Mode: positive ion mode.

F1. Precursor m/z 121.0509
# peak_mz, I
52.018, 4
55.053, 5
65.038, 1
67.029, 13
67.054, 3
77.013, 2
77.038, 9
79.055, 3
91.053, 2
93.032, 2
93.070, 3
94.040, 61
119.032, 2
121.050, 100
Likely Purine, c1ncc2nc[nH]c2n1 (C5H4N4, [M+H]+). (p = 0.83).
Ranked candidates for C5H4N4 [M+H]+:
83% Purine, c1ncc2nc[nH]c2n1
17% other
Peaks:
m/z 52.018 C3H2N+ (loss of C2H3N3)
m/z 67.029 C3H3N2+ (loss of C2H2N2)
m/z 94.040 C4H4N3+ (loss of HCN)
m/z 121.050 C5H5N4+ (precursor)

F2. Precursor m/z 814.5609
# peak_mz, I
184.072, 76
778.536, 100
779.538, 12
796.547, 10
A weak lead: PC O-36:5;O3, C44H80NO10P, [M+H]+. (p = 0.55).
Peaks:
m/z 184.072 C5H15NO4P+
m/z 778.536 C44H77NO8P+ (loss of 2 H2O)
m/z 796.547 C44H79NO9P+ (loss of H2O)

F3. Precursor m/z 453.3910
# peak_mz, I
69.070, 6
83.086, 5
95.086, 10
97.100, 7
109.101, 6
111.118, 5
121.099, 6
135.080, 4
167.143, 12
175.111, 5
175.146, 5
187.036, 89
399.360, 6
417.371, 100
Ion formula probably C28H53O4+. (p = 0.54).
Peaks:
m/z 69.070 C5H9+
m/z 83.086 C6H11+
m/z 95.086 C7H11+
m/z 109.101 C8H13+
m/z 111.118 C8H15+
m/z 135.080 C9H11O+
m/z 167.143 C11H19O+
m/z 175.111 C12H15O+
m/z 399.360 C28H47O+ (loss of 3 H2O)
m/z 417.371 C28H49O2+ (loss of 2 H2O)

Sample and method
Species: Homo sapiens
Mass spectrometer: 6545 Q-TOF LC/MS
Study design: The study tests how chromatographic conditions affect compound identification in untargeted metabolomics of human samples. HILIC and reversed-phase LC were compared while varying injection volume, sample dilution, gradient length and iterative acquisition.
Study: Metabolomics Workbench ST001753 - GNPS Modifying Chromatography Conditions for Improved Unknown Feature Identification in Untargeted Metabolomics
